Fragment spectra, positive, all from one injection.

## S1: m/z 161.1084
(91.0547 : 5) "C7H7+ (C3H6N2 lost)"
(103.0545 : 3)
(115.0539 : 15) "C9H7+ (CH6N2 lost)"
(116.0605 : 3)
(117.0689 : 18)
(127.0537 : 4)
(143.0732 : 44) "C10H9N+•"
(144.0808 : 100) "C10H10N+ (NH3 lost)"
(145.0845 : 13)
(155.0614 : 16)
Result: Likely Tryptamine, NCCc1c[nH]c2ccccc12 (C10H12N2, [M+H]+). Likely class: Indoles and derivatives. Retention time: 3.2 min.
Chance of each structure for C10H12N2 [M+H]+: Tryptamine, NCCc1c[nH]c2ccccc12 83% | other 17%

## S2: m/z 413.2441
(72.0796 : 4)
(107.0475 : 16)
(120.0823 : 7) "C8H10N+"
(122.0972 : 15) "C8H12N+"
(126.0919 : 6) "C7H12NO+"
(138.0896 : 15)
(164.1090 : 8)
(165.1055 : 5)
(168.1008 : 6)
(171.1141 : 4)
(180.1034 : 41) "C10H14NO2+"
(181.1037 : 6)
(182.1176 : 100) "C10H16NO2+"
(183.1207 : 16)
(214.1247 : 4)
(247.1810 : 32) "C15H23N2O+"
(248.1797 : 10)
(274.1415 : 5)
(288.1635 : 5)
(289.1960 : 9) "C22H25+"
(307.2029 : 28) "C17H27N2O3+"
(413.2469 : 10) "precursor"
Result: Best ion formula, uncertain: C24H33N2O4+. Retention time: 4.2 min.

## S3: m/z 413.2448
(86.0965 : 7) "C5H12N+"
(107.0489 : 15) "C7H7O+"
(120.0804 : 4) "C8H10N+"
(122.0960 : 19) "C8H12N+"
(126.0959 : 4)
(129.1034 : 3)
(138.0919 : 17) "C8H12NO+"
(164.1096 : 6)
(168.1034 : 5) "C9H14NO2+"
(180.1028 : 60) "C10H14NO2+"
(181.1068 : 16)
(182.1189 : 100) "C10H16NO2+"
(183.1202 : 13)
(247.1813 : 23) "C15H23N2O+"
(274.1438 : 5) "C16H20NO3+"
(288.1601 : 3)
(289.1929 : 4) "C17H25N2O2+"
(307.2028 : 14) "C17H27N2O3+"
(308.2063 : 4)
(411.2359 : 5)
(413.2503 : 7)
Result: Best ion formula, uncertain: C24H33N2O4+. A better scan would help confirm this. Retention time: 4.3 min.

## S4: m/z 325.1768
(83.0479 : 1)
(84.0831 : 1)
(86.0980 : 1)
(101.0603 : 3) "C5H9O2+"
(110.0688 : 1)
(124.0634 : 2)
(125.0715 : 4) "C6H9N2O+"
(126.0547 : 4) "C6H8NO2+"
(163.0854 : 2)
(189.1034 : 1)
(207.1138 : 19) "C11H15N2O2+"
(208.1163 : 3)
(209.0972 : 1)
(224.1193 : 1)
(225.1241 : 31) "C11H17N2O3+"
(226.1280 : 5)
(229.1555 : 1)
(307.1639 : 6) "C16H23N2O4+ (H2O lost)"
(325.1765 : 100) "precursor"
Result: Best ion formula, uncertain: C16H25N2O5+. A better scan would help confirm this. Retention time: 3.7 min.

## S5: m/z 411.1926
(117.0336 : 5) "C8H5O+"
(119.0515 : 3)
(145.0305 : 46)
(146.0299 : 5)
(147.0444 : 47) "C9H7O2+ coumaroyl acylium"
(148.0479 : 5)
(149.0594 : 4)
(177.0550 : 100) "C10H9O3+ feruloyl acylium"
(178.0573 : 12)
(235.1462 : 4) "C13H19N2O2+"
(265.1548 : 5) "C14H21N2O3+"
Result: Likely COc1cc(C=CC(=O)NCCCCNC(=O)C=Cc2ccc(O)cc2)ccc1O (C23H26N2O5, [M+H]+). Likely class: Cinnamic acids and derivatives. Retention time: 4.7 min.
Chance of each structure for C23H26N2O5 [M+H]+: COc1cc(C=CC(=O)NCCCCNC(=O)C=Cc2ccc(O)cc2)ccc1O 72% | Coumaroyl feruloylputrescine, COc1cc(C=CC(=O)N(CCCCN)C(=O)C=Cc2ccc(O)cc2)ccc1O 4% | other 24%

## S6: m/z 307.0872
(92.0498 : 9) "C6H6N+"
(93.0335 : 6) "C6H5O+"
(95.0603 : 7) "C5H7N2+"
(96.0669 : 12)
(108.0441 : 14) "C6H6NO+"
(120.0445 : 51) "C7H6NO+"
(120.0812 : 5) "C8H10N+"
(122.0706 : 7) "C6H8N3+"
(123.0790 : 70) "C6H9N3+•"
(124.0872 : 84) "C6H10N3+"
(125.0696 : 7)
(125.0894 : 13)
(136.0390 : 32) "C7H6NO2+"
(148.0507 : 50) "C7H6N3O+"
(184.0068 : 41) "C7H6NO3S+"
(186.0340 : 17) "C6H8N3O2S+"
(204.0444 : 56) "C6H10N3O3S+"
(213.1143 : 11) "C12H13N4+ (CH2O3S lost)"
(214.0985 : 5) "C12H12N3O+ (CH3NO2S lost)"
(241.1086 : 60) "C13H13N4O+ (H2O2S lost)"
(242.1136 : 9)
(307.0875 : 100) "precursor"
Result: Likely Cc1cc(C)nc(NS(=O)(=O)c2ccc(NC=O)cc2)n1 (C13H14N4O3S, [M+H]+). Likely class: Benzene and substituted derivatives. Retention time: 3.8 min.
Chance of each structure for C13H14N4O3S [M+H]+: Cc1cc(C)nc(NS(=O)(=O)c2ccc(NC=O)cc2)n1 72% | other 28%

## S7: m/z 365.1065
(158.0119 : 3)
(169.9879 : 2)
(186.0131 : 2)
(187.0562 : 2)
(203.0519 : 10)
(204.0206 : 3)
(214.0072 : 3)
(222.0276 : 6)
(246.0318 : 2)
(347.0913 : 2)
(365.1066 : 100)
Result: Best ion formula, uncertain: C12H22NaO11+. A better scan would help confirm this. Retention time: 0.3 min.

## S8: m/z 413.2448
(107.0489 : 11) "C7H7O+"
(122.0966 : 20) "C8H12N+"
(126.0926 : 8) "C7H12NO+"
(164.1071 : 7) "C10H14NO+"
(180.1027 : 4) "C10H14NO2+"
(182.1182 : 100) "C10H16NO2+"
(183.1217 : 9)
(247.1814 : 22) "C15H23N2O+"
(248.1879 : 5) "C12H26NO4+"
(288.1606 : 4)
(289.1904 : 5) "C17H25N2O2+"
(307.2021 : 24) "C17H27N2O3+"
(308.2046 : 5)
Result: Best ion formula, uncertain: C24H33N2O4+. Retention time: 4.4 min.

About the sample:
Source: Rattus norvegicus
MS platform: impact
Material: cecal content
Method: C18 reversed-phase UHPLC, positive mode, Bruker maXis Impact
